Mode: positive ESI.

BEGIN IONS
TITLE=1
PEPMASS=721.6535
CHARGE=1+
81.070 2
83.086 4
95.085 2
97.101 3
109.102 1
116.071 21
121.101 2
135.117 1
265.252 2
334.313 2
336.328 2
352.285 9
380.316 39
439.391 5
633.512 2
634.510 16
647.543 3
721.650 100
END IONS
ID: Fragments with one fitting formula: 121.101 C9H13+, 116.071 C5H10NO2+, 97.101 C7H13+, 95.085 C7H11+, 83.086 C6H11+, 81.070 C6H9+. No confident formula. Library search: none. Eluted at 711 s.

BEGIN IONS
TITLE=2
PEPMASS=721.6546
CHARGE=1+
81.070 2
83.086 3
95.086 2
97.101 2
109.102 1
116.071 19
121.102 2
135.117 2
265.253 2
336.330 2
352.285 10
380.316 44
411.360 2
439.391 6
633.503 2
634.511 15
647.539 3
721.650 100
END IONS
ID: Fragments with one fitting formula: 121.102 C9H13+, 116.071 C5H10NO2+, 97.101 C7H13+, 83.086 C6H11+. No confident formula. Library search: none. Eluted at 713 s.

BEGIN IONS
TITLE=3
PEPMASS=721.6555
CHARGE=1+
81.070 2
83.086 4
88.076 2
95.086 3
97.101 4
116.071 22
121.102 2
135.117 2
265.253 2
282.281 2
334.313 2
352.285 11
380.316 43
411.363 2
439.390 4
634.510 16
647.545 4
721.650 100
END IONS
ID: Fragments with one fitting formula: 116.071 C5H10NO2+, 97.101 C7H13+, 95.086 C7H11+, 83.086 C6H11+. No confident formula. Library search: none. Eluted at 718 s.

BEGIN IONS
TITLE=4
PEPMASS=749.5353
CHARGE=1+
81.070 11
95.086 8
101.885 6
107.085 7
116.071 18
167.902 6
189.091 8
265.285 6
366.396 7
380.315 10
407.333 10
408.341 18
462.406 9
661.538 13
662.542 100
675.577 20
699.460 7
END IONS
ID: Best ion formula, uncertain: C42H78KO8+. Another ion of the same compound would help confirm this. Eluted at 719 s.

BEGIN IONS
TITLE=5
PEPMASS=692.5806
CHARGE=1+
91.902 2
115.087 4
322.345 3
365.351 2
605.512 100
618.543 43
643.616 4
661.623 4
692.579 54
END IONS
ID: Likely inorganic or metal-containing ion. Eluted at 720 s.

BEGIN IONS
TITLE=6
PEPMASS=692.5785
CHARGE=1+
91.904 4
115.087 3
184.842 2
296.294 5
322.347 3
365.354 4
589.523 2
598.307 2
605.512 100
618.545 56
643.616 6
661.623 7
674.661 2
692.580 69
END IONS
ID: Likely inorganic or metal-containing ion. Eluted at 720 s.

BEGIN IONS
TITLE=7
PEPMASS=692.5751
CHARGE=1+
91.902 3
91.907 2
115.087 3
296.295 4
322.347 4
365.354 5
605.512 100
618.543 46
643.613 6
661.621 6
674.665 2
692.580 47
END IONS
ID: Likely inorganic or metal-containing ion. Eluted at 721 s.

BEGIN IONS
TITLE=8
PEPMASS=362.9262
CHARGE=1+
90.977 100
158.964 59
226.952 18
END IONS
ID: Likely inorganic or metal-containing ion. Eluted at 722 s.

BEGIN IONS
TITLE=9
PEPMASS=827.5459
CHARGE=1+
81.922 2
91.906 4
245.897 3
400.163 2
475.210 3
476.220 8 C32H30NO3+
477.265 6 C31H33N4O+
503.244 88 C32H31N4O2+
521.255 44 C32H33N4O3+
549.250 100 C33H33N4O4+
827.542 9 precursor
END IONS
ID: Best ion formula, uncertain: C53H71N4O4+. Eluted at 723 s.
Candidates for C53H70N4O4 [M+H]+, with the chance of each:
- C=Cc1c(C)c2cc3nc(c4c5[nH]c(cc6nc(cc1[nH]2)C(C)=C6CC)c(C)c5C(=O)C4=O)C(CCC(=O)OCC=C(C)CCCC(C)CCCC(C)CCCC(C)C)C3C (in silico), p=8%
- C=Cc1c(C)c2cc3nc(c4c5[nH]c(cc6nc(cc1[nH]2)C(C=O)=C6CC)c(C)c5C(=O)C4)C(CCC(=O)OCC=C(C)CCCC(C)CCCC(C)CCCC(C)C)C3C (in silico), p=7%
- something else, p=85%

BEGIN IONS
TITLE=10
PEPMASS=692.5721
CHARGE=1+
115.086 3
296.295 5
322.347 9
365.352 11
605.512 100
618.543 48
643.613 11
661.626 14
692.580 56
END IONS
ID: Likely inorganic or metal-containing ion. Eluted at 723 s.

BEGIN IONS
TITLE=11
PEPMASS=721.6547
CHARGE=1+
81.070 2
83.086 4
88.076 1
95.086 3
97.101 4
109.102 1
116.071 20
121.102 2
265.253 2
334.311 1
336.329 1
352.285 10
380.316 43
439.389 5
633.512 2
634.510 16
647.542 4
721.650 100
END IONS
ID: Fragments with one fitting formula: 116.071 C5H10NO2+, 97.101 C7H13+, 95.086 C7H11+, 83.086 C6H11+, 81.070 C6H9+. No confident formula. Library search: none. Eluted at 724 s.

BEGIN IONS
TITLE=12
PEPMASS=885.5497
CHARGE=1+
91.902 4
91.907 4
290.735 4
475.224 4
503.243 10
521.264 4 C30H37N2O6+
547.234 100 C33H31N4O4+
549.250 17 C33H33N4O4+
607.255 78 C35H35N4O6+
692.793 5
885.550 14 precursor
END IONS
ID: [M+H]+ of C55H72N4O6; a weak lead is Pheophytin-b, C=Cc1c(C)c2cc3nc(c4c5[nH]c(cc6nc(cc1[nH]2)C(C=O)=C6CC)c(C)c5C(=O)C4C(=O)OC)C(CCC(=O)OCC=C(C)CCCC(C)CCCC(C)CCCC(C)C)C3C or something close to it. Class: Tetrapyrroles and derivatives. A better scan would help confirm this. Eluted at 726 s.
Candidates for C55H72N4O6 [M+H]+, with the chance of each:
- Pheophytin-b, C=Cc1c(C)c2cc3nc(c4c5[nH]c(cc6nc(cc1[nH]2)C(C=O)=C6CC)c(C)c5C(=O)C4C(=O)OC)C(CCC(=O)OCC=C(C)CCCC(C)CCCC(C)CCCC(C)C)C3C, p=58%
- something else, p=42%

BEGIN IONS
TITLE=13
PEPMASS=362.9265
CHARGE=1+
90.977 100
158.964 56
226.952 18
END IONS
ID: Likely inorganic or metal-containing ion. Eluted at 727 s.

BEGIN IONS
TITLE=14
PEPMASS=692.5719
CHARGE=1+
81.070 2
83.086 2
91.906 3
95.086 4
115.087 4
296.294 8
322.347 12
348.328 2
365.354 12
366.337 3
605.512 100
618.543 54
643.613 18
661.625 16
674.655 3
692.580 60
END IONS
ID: Likely inorganic or metal-containing ion. Eluted at 728 s.

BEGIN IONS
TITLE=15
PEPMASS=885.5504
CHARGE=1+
252.934 3
474.205 4
475.213 7
487.215 3
503.242 9
531.240 4
547.234 100 C33H31N4O4+
549.250 13 C33H33N4O4+
573.447 4
575.225 4
579.260 4
606.250 7
607.255 70 C35H35N4O6+
885.548 26 precursor
END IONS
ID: Likely formula C55H72N4O6 ([M+H]+, ion C55H73N4O6+). Eluted at 729 s.
Candidates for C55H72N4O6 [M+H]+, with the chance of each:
- Pheophytin-b, C=Cc1c(C)c2cc3nc(c4c5[nH]c(cc6nc(cc1[nH]2)C(C=O)=C6CC)c(C)c5C(=O)C4C(=O)OC)C(CCC(=O)OCC=C(C)CCCC(C)CCCC(C)CCCC(C)C)C3C, p=56%
- something else, p=44%

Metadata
Acquired on: Q Exactive
Study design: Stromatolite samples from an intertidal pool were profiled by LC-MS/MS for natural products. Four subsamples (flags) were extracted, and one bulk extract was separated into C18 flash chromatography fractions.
Sample: run type: blank
Dataset: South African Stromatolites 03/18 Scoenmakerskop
